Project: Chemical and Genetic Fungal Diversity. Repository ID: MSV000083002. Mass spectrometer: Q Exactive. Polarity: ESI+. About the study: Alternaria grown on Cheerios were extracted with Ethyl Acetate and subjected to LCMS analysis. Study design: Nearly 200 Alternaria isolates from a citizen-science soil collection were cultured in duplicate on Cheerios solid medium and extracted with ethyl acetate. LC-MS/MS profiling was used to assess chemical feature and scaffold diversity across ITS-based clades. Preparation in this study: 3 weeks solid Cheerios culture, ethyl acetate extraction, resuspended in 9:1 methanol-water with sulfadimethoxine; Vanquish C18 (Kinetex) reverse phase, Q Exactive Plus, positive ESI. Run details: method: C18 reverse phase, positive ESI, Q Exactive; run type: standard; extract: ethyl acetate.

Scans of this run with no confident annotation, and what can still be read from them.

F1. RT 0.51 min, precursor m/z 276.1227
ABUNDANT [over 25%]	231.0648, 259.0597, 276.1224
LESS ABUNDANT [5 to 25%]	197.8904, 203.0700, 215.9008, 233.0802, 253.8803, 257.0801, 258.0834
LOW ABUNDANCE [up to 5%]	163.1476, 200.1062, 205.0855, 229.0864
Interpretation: Tentative composition C15H18NO4+.

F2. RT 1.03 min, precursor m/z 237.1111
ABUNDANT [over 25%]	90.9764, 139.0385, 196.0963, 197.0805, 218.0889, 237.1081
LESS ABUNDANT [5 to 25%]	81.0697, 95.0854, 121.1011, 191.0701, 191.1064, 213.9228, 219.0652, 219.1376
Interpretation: Tentative composition C13H17O4+.
Peaks: 81.0697 C6H9+; 95.0854 C7H11+; 121.1011 C9H13+; 139.0385 C7H7O3+; 191.0701 C11H11O3+; 191.1064 C12H15O2+; 197.0805 C10H13O4+

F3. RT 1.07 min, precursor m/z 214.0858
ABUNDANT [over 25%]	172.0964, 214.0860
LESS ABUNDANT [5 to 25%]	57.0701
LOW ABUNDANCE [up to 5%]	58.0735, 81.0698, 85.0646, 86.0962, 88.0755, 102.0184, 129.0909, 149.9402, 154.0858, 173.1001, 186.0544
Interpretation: Tentative composition C13H12NO2+. Another ion of the same compound would help confirm this.

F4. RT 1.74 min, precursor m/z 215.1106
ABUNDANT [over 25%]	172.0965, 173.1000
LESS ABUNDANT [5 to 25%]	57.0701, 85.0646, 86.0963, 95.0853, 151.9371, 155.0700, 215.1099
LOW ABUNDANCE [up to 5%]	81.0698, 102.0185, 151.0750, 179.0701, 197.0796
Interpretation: The ion is C10H16NO4+. What was isolated is the M+1 isotope of that ion.

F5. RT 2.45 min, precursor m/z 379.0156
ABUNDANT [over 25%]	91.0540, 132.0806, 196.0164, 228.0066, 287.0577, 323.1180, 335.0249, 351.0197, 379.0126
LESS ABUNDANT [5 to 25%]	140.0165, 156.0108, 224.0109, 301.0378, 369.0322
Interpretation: Precursor loses CO to 351.0197, CO2 to 335.0249. Small ions: 132.0806 C9H10N+, 91.0540 C7H7+. Possible markers: 91.0540 (benzyl or tropylium). No formula scored well. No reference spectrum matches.

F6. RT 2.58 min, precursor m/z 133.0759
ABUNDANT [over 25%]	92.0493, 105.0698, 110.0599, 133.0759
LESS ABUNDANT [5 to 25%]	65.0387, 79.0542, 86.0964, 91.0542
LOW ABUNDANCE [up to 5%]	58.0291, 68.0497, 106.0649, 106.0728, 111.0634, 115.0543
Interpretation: The ion is C8H9N2+.

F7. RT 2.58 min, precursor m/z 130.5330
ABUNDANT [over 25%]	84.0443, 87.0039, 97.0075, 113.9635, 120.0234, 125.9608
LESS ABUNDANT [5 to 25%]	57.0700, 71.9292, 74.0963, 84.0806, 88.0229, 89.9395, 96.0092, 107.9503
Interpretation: No formula scored well. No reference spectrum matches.

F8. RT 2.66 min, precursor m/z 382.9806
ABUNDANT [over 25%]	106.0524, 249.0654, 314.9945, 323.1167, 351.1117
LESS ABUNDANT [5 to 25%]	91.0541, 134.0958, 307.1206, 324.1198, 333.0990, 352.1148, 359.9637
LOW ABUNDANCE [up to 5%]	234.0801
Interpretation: Small ions: 134.0958 C9H12N+, 91.0541 C7H7+. No formula scored well. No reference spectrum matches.

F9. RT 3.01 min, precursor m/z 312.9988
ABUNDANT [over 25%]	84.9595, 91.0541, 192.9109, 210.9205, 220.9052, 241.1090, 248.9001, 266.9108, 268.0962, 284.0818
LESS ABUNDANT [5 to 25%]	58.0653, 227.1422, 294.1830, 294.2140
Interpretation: Small ions: 91.0541 C7H7+, 58.0653 C3H8N+. Possible markers: 91.0541 (benzyl or tropylium). No formula scored well. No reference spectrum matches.

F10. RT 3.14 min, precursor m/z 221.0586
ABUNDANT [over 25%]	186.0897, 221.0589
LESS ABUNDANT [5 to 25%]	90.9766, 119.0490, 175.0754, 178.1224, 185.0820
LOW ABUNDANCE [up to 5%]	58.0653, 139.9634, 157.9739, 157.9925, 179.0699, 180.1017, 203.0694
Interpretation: Tentative composition C10H10ClN4+. The call may need more than this one scan.

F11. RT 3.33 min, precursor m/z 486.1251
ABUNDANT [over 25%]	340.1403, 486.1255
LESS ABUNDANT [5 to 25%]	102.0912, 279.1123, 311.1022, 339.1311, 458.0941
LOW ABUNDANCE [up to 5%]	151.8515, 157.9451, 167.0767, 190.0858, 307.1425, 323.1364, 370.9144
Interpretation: Precursor loses C2H4 to 458.0941. Small ions: 102.0912 C5H12NO+. No formula scored well. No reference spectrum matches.

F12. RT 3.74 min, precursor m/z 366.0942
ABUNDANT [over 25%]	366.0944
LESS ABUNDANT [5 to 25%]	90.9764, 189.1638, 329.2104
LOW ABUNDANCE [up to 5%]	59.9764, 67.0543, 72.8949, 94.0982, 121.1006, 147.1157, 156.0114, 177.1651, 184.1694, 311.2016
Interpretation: Tentative composition C18H17NNaO6+. Another ion of the same compound would help confirm this.

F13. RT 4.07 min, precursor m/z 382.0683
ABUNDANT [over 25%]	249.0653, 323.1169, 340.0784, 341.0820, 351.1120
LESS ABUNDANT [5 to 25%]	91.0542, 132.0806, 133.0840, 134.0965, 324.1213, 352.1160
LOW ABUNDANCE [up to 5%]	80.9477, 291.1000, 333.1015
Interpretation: Small ions: 134.0965 C9H12N+, 132.0806 C9H10N+, 91.0542 C7H7+. No formula scored well. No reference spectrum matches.

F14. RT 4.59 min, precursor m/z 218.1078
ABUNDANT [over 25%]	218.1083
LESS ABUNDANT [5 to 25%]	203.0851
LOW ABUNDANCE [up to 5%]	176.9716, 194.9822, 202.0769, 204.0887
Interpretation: Ion C12H13FN3+, likely [M+H]+ of C12H12FN3; structure open.
Peaks: 202.0769 C11H9FN3+; 203.0851 C11H10FN3+•; 218.1083 precursor

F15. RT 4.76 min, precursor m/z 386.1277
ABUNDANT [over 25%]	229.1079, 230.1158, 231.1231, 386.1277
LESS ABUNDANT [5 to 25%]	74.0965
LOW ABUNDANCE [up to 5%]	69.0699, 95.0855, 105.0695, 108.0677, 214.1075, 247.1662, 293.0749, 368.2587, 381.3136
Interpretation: Ion C18H20N5O3S+, likely [M+H]+ of C18H19N5O3S; structure open.
Peaks: 69.0699 C5H9+; 74.0965 C4H12N+; 95.0855 C7H11+; 105.0695 C8H9+; 214.1075 C11H12N5+; 229.1079 C12H13N4O+; 230.1158 C12H14N4O+•; 231.1231 C12H15N4O+; 386.1277 precursor
Structure candidates for C18H19N5O3S [M+H]+, most likely first: 0.30 Nc1ccc(S(=O)(=O)Nc2nc3ccccc3nc2N2CCOCC2)cc1; 0.70 something else

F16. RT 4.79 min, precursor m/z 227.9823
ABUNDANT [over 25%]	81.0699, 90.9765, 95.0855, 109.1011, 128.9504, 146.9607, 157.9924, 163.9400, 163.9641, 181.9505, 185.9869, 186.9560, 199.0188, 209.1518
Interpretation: Reads as iron adduct ion (FeC6H8N2O4+).

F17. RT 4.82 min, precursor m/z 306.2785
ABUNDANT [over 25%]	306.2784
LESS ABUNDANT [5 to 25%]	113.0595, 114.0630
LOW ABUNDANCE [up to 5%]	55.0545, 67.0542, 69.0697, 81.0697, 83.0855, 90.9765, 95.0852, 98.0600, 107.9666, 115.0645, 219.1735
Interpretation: Tentative composition C20H36NO+. The call may need more than this one scan.

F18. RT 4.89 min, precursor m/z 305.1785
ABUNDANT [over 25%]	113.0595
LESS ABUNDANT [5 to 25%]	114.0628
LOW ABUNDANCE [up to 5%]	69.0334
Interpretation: Tentatively C=C(C)C(=O)OCCOCCOCCOC(=O)C(=C)C (C14H22O6, [M+NH4]+). What was isolated is the M+1 isotope of that ion.

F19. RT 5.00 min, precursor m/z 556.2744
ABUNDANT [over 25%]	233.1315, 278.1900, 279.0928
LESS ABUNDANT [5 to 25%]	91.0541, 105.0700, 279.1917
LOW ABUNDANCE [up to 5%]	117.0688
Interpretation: Small ions: 105.0700 C8H9+, 91.0541 C7H7+. No formula scored well. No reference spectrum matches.

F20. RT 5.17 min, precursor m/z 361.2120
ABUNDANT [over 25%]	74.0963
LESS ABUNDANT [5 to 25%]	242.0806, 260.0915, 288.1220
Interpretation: Small ions: 74.0963 C4H12N+. Ranked ion formulas (unconfirmed): C20H29N2O4+ (67% of fragment height). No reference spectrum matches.

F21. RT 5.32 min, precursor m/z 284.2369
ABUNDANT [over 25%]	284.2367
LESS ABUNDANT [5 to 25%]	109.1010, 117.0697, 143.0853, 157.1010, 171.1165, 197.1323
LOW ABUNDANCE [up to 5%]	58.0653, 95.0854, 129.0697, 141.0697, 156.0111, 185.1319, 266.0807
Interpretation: Ion C20H30N+, likely [M+H]+ of C20H29N; structure open.
Peaks: 58.0653 C3H8N+; 95.0854 C7H11+; 109.1010 C8H13+; 117.0697 C9H9+; 129.0697 C10H9+; 141.0697 C11H9+; 143.0853 C11H11+; 157.1010 C12H13+; 171.1165 C13H15+; 185.1319 C14H17+; 197.1323 C15H17+; 284.2367 precursor
Structure candidates for C20H29N [M+H]+, most likely first: 0.28 CN(C)CCC=C1c2ccccc2CCC2CCCCC12; 0.72 something else

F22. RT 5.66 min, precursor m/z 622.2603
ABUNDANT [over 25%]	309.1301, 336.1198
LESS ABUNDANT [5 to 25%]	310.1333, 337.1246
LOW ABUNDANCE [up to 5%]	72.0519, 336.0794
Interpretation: Ranked ion formulas (unconfirmed): C32H41NNaO10+ (91% of fragment height). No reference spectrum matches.

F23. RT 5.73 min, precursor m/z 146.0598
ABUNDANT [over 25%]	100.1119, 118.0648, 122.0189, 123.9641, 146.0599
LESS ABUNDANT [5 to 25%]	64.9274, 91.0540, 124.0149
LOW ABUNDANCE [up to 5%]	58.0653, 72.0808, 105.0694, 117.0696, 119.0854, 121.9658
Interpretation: The ion is C9H8NO+.

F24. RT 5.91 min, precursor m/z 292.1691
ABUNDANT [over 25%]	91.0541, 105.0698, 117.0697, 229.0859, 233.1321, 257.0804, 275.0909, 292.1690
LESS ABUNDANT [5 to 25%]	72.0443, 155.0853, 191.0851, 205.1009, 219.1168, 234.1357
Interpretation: Ion C20H22NO+, likely [M+H]+ of C20H21NO; structure open. Class: Dibenzocycloheptenes.
Peaks: 72.0443 C3H6NO+; 91.0541 C7H7+; 105.0698 C8H9+; 117.0697 C9H9+; 155.0853 C12H11+; 191.0851 C15H11+; 205.1009 C16H13+; 219.1168 C17H15+; 233.1321 C18H17+; 292.1690 precursor
Structure candidates for C20H21NO [M+H]+, most likely first: 0.28 CN(C=O)CCC=C1c2ccccc2CCc2ccccc21; 0.05 CC(=O)NCCC=C1c2ccccc2CCc2ccccc21 (in silico); 0.67 something else

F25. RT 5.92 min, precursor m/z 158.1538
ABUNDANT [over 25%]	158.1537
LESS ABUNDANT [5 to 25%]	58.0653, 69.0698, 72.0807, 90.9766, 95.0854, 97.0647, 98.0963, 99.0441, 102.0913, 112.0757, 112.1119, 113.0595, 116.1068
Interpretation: Ion C9H20NO+, likely [M+H]+ of C9H19NO; structure open.
Peaks: 58.0653 C3H8N+; 69.0698 C5H9+; 72.0807 C4H10N+; 95.0854 C7H11+; 98.0963 C6H12N+; 102.0913 C5H12NO+; 112.1119 C7H14N+; 116.1068 C6H14NO+; 158.1537 precursor

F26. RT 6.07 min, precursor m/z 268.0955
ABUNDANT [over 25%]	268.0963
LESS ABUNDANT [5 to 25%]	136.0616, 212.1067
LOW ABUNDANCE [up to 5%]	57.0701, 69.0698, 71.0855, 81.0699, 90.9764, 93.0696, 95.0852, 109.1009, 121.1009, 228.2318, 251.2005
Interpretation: Small ions: 136.0616 C5H6N5+, 121.1009 C9H13+, 109.1009 C8H13+, 95.0852 C7H11+, 93.0696 C7H9+, 81.0699 C6H9+, 71.0855 C5H11+, 69.0698 C5H9+, 57.0701 C4H9+. Possible markers: 136.0616 (protonated adenine). No formula scored well. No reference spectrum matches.

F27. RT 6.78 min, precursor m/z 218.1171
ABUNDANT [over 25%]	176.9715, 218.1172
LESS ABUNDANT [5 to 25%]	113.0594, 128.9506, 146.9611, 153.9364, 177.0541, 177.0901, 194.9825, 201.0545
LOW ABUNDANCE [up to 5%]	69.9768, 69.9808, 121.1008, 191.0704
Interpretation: Small ions: 121.1008 C9H13+, 113.0594 C6H9O2+. No formula scored well. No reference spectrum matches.

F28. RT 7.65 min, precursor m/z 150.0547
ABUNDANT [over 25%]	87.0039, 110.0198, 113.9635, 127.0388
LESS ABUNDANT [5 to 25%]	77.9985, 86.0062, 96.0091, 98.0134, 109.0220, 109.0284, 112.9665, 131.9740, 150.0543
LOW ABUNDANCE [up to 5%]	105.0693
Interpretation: Tentative composition C8H8NO2+. Much of the strong signal is not assigned to this ion.

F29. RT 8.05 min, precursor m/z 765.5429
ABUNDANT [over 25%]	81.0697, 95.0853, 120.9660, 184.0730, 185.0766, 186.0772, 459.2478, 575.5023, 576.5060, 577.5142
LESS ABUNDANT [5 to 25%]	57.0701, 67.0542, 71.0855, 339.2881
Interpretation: Small ions: 95.0853 C7H11+, 81.0697 C6H9+, 71.0855 C5H11+, 67.0542 C5H7+, 57.0701 C4H9+. No formula scored well. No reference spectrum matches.
